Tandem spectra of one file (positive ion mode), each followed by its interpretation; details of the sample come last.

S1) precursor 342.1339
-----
70.0652  18 "C4H8N+"
72.0809  6 "C4H10N+"
86.0963  8 "C5H12N+"
107.0491  100 "C7H7O+"
110.0712  7
116.0704  10 "C5H10NO2+"
219.0648  23 "C12H11O4+"
266.0882  5
325.1068  34 "C19H17O5+ (loss of NH3)"
342.1341  58 "C19H20NO5+ precursor"
-----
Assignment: Ion formula probably C19H20NO5+. (p = 0.59). Retention time: 4.2 min.
Possible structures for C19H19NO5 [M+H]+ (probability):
O=C1CC(c2ccc(O)cc2)Oc2cc(O)c(C3CCCN3)c(O)c21, p=0.20
NCCc1cc(O)c(O)c2c(=O)cc(CCc3ccc(O)cc3)oc12 (in silico), p=0.03
none of these, p=0.77

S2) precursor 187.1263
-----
55.0545  12 "C4H7+"
83.0855  26 "C6H11+ (*C1CCCCC1)"
88.0214  100 "C3H6NS+ (loss of C6H13N)"
95.0854  8 "C7H11+ (loss of C2H8N2S)"
113.0000  7
118.9677  27
119.9753  28
123.0806  7
151.0754  7
187.1260  40 "C9H19N2S+ precursor"
-----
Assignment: [M+H]+ of C9H18N2S, probably 3-cyclohexyl-1,1-dimethylthiourea, CN(C)C(=S)NC1CCCCC1. (p = 0.72). Retention time: 4.2 min.
Possible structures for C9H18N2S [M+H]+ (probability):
3-cyclohexyl-1,1-dimethylthiourea, CN(C)C(=S)NC1CCCCC1, p=0.72
none of these, p=0.28

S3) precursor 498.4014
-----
70.0651  19
83.0855  7 "C6H11+"
100.1120  42
110.0711  11
111.0435  6 "C6H7O2+"
182.1539  11 "C11H20NO+"
209.1650  18
210.1486  20 "C12H20NO2+"
435.3319  10 "C23H47O7+ (loss of C2H9NO)"
453.3428  100 "C23H49O8+ (loss of C2H7N)"
-----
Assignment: Ion formula probably C25H56NO8+. This spectrum alone may not be enough to confirm it. (p = 0.57). Retention time: 4.2 min.

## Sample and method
Organism or sample type: Mus musculus
MS platform: Q Exactive
Study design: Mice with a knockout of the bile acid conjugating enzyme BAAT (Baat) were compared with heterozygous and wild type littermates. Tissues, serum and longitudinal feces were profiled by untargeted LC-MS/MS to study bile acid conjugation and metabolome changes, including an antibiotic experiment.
Genotype: heterozygous Baat knockout
Material: feces
Extract: 70% methanol
Title: BAAT knockout mouse metabolome
Keywords: Mouse, bile acid, BAAT
